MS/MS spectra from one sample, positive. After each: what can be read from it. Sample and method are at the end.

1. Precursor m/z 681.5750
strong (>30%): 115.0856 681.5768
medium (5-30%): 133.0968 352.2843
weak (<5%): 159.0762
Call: [M+H]+ of C40H76N2O6; a weak lead is CCCCCCCCCCCCCC(CC(=O)NC(CCCN)C(=O)O)OC(=O)CC(O)CCCCCCCC1CC1CCCCCC or something close to it. Class: Carboxylic acids and derivatives. Observed at 1112 s.
Structure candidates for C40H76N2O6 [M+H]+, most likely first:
CCCCCCCCCCCCCC(CC(=O)NC(CCCN)C(=O)O)OC(=O)C(O)CCCCCCCCC1CC1CCCCCC 30%
CCCCCCCCCCCCCC(CC(=O)NC(CCCN)C(=O)O)OC(=O)CC(O)CCCCCCCC1CC1CCCCCC 24%
something else 46%
Peak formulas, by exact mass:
681.5768 C40H77N2O6+ precursor
352.2843 C24H36N2+•
133.0968 C5H13N2O2+
115.0856 C5H11N2O+

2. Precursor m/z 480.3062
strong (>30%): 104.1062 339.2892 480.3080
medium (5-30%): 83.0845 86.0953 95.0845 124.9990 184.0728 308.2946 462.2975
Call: The ion is C23H47NO7P+. Observed at 718 s.

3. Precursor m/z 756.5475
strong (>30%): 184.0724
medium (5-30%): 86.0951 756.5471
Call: Likely formula C42H78NO8P ([M+H]+, ion C42H79NO8P+). Class: Glycerophospholipids. Observed at 1120 s.
Peak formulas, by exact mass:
756.5471 C42H79NO8P+ precursor
86.0951 C5H12N+

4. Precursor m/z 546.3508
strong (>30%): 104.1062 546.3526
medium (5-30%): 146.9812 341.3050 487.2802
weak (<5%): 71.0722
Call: Tentatively the lipid LPC 18:0 (C26H54NO7P, [M+Na]+). Observed at 779 s.
Peak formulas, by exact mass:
546.3526 C26H54NNaO7P+ precursor
341.3050 C24H39N+•
146.9812 C2H5NaO4P+
104.1062 C5H14NO+

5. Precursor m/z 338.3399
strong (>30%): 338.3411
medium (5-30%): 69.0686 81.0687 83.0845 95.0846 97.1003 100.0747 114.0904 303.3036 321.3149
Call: The ion is C22H44NO+. Class: Fatty Acyls. Observed at 1064 s.
Peak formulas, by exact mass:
338.3411 C22H44NO+ precursor
303.3036 C22H39+ loss of H2O + NH3
114.0904 C6H12NO+
100.0747 C5H10NO+
97.1003 C7H13+
95.0846 C7H11+
83.0845 C6H11+
81.0687 C6H9+
69.0686 C5H9+

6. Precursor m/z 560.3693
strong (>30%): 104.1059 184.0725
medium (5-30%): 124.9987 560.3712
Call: Likely the lipid LPC 21:3 or its isomer PC O-21:3 (C29H54NO7P, [M+H]+). Observed at 747 s.
Peak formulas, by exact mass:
560.3712 C29H55NO7P+ precursor
124.9987 C2H6O4P+
104.1059 C5H14NO+

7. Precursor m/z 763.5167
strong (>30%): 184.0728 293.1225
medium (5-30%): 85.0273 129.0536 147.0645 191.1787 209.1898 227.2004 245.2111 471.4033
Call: By mass alone: 147.0645 C6H11O4+, 129.0536 C6H9O3+. Formula: undetermined. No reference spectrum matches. Observed at 1043 s.

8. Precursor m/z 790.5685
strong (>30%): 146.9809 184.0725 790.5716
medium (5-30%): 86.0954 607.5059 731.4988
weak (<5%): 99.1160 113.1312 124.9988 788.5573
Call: Tentative composition C44H82NNaO7P+. Class: Glycerophospholipids. Observed at 1038 s.
Peak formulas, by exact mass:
790.5716 C44H82NNaO7P+ precursor
607.5059 C41H67O3+
146.9809 C2H5NaO4P+
86.0954 C5H12N+

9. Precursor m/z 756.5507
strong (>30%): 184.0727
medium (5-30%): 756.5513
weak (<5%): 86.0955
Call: Likely formula C42H78NO8P ([M+H]+, ion C42H79NO8P+). Class: Glycerophospholipids. Observed at 1134 s.
Peak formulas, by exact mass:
756.5513 C42H79NO8P+ precursor
86.0955 C5H12N+

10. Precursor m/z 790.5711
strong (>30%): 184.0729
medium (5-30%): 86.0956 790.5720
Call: Tentative composition C46H81NO7P+. Another ion of the same compound would help confirm this. Observed at 1000 s.
Peak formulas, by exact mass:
790.5720 C46H81NO7P+ precursor
86.0956 C5H12N+

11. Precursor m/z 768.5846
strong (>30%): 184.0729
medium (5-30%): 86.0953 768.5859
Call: Likely formula C44H82NO7P ([M+H]+, ion C44H83NO7P+). Class: Glycerophospholipids. Observed at 1221 s.
Peak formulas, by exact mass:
768.5859 C44H83NO7P+ precursor
86.0953 C5H12N+

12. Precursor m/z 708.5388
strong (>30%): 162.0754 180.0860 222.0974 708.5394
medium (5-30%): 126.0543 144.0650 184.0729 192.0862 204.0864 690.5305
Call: [M+H]+ of C41H73NO8; best candidate, uncertain: Bacteriohopanetetrol carbapseudopentose ether, CC(CCC(O)C(O)C(O)COC1C(N)C(O)C(O)C1(O)CO)C1CCC2(C)C1CCC1(C)C2CCC2C3(C)CCCC(C)(C)C3CCC21C. Class: Prenol lipids. Observed at 851 s.
Structure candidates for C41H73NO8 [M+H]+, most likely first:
Bacteriohopanetetrol carbapseudopentose ether, CC(CCC(O)C(O)C(O)COC1C(N)C(O)C(O)C1(O)CO)C1CCC2(C)C1CCC1(C)C2CCC2C3(C)CCCC(C)(C)C3CCC21C 65%
Bacteriohopanetetrol glucosamine, CC(CCC(O)C(O)C(O)COC1OC(CO)C(O)C(O)C1N)C1CCC2(C)C1CCC1(C)C2CCC2C3(C)CCCC(C)(C)C3CCC21C 4%
something else 31%
Peak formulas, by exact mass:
708.5394 C41H74NO8+ precursor
192.0862 C7H14NO5+
180.0860 C6H14NO5+
162.0754 C6H12NO4+
144.0650 C6H10NO3+
126.0543 C6H8NO2+

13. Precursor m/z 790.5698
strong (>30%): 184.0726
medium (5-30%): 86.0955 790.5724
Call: Tentatively the lipid PC 38:5 (C46H82NO8P, [M+H-H2O]+). Another ion of the same compound would help confirm this. Observed at 1001 s.
Peak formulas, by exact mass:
790.5724 C46H81NO7P+ precursor
86.0955 C5H12N+

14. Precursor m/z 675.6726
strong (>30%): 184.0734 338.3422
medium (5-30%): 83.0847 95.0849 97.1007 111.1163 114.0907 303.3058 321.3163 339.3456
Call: The ion at 338.3422 would be the monomer if this is a proton-bound dimer. By mass alone: 114.0907 C6H12NO+, 111.1163 C8H15+, 97.1007 C7H13+, 95.0849 C7H11+, 83.0847 C6H11+. Formula: undetermined. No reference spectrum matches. Observed at 1065 s.

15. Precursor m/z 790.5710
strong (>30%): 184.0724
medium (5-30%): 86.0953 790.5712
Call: Tentatively the lipid PC 38:5 (C46H82NO8P, [M+H-H2O]+). Another ion of the same compound would help confirm this. Observed at 997 s.
Peak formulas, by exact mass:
790.5712 C46H81NO7P+ precursor
86.0953 C5H12N+

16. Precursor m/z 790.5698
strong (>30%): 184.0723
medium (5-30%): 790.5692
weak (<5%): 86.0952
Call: Tentative composition C46H81NO7P+. Class: Glycerophospholipids. This scan alone may not settle the call. Observed at 1028 s.
Peak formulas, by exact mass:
790.5692 C46H81NO7P+ precursor
86.0952 C5H12N+

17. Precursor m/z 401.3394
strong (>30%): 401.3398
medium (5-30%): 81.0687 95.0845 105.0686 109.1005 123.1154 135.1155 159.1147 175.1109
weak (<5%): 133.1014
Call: [M+H]+ of C27H44O2; best candidate, uncertain: 7-Oxocholesterol, CC(C)CCCC(C)C1CCC2C3C(=O)C=C4CC(O)CCC4(C)C3CCC12C. Class: Steroids and steroid derivatives. Observed at 1016 s.
Structure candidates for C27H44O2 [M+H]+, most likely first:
7-Oxocholesterol, CC(C)CCCC(C)C1CCC2C3C(=O)C=C4CC(O)CCC4(C)C3CCC12C 61%
something else 39%
Peak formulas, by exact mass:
401.3398 C27H45O2+ precursor
175.1109 C12H15O+
135.1155 C10H15+
123.1154 C9H15+
109.1005 C8H13+
105.0686 C8H9+
95.0845 C7H11+
81.0687 C6H9+

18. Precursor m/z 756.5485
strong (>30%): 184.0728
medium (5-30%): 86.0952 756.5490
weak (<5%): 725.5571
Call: Likely formula C42H78NO8P ([M+H]+, ion C42H79NO8P+). Observed at 1178 s.
Peak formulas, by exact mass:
756.5490 C42H79NO8P+ precursor
86.0952 C5H12N+

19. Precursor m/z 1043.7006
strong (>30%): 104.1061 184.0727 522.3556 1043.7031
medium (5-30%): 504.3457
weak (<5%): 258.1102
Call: The ion is C52H105N2O14P2+. Class: Glycerophospholipids. Observed at 725 s.
Peak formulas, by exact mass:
1043.7031 C52H105N2O14P2+ precursor
104.1061 C5H14NO+

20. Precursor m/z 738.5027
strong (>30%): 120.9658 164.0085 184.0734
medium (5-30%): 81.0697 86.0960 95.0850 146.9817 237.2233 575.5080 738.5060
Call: Tentative composition C39H74NNaO8P+. This scan alone may not settle the call. Observed at 1267 s.

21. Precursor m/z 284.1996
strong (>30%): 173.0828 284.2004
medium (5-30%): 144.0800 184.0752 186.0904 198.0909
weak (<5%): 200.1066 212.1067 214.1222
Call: [M+H]+ of C19H25NO; best candidate, uncertain: 3-methyl-2-[(E)-non-2-enyl]-1H-quinolin-4-one, CCCCCCC=CCc1[nH]c2ccccc2c(=O)c1C. Class: Quinolines and derivatives. Observed at 660 s.
Structure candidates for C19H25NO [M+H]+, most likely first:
3-methyl-2-[(E)-non-2-enyl]-1H-quinolin-4-one, CCCCCCC=CCc1[nH]c2ccccc2c(=O)c1C 61%
2-methyl-3-[(Z)-non-2-enyl]-1H-quinolin-4-one, CCCCCCC=CCc1c(C)[nH]c2ccccc2c1=O 6%
something else 33%
Peak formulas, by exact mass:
284.2004 C19H26NO+ precursor
212.1067 C14H14NO+ loss of C5H12
200.1066 C13H14NO+ loss of C6H12
198.0909 C13H12NO+ loss of C6H14
186.0904 C12H12NO+ loss of C7H14
173.0828 C11H11NO+•
144.0800 C10H10N+

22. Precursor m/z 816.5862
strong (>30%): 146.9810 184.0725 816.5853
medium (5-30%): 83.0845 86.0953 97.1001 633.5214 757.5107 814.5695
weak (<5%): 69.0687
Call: Tentative composition C46H84NNaO7P+. Class: Glycerophospholipids. Observed at 1038 s.
Peak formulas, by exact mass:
816.5853 C46H84NNaO7P+ precursor
757.5107 C43H75NaO7P+ loss of C3H9N
633.5214 C43H69O3+
146.9810 C2H5NaO4P+
97.1001 C7H13+
86.0953 C5H12N+
83.0845 C6H11+
69.0687 C5H9+

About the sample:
Listed for the study as a whole: Burkholderia thailandensis E264, Murine Macrophage RAW264.7, Murine Airway Epithelial LA-4
Acquired on: impact II
Preparation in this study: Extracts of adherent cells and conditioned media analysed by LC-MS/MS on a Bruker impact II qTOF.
Study design: Murine airway epithelial LA-4 cells and RAW264.7 macrophages were exposed to Burkholderia thailandensis at two multiplicities of infection and sampled at several times after exposure. Cell extracts and conditioned media were profiled by LC-MS/MS, alongside bacterial monocultures and unexposed cells.
Treatment: exposed to B. thailandensis
Dataset: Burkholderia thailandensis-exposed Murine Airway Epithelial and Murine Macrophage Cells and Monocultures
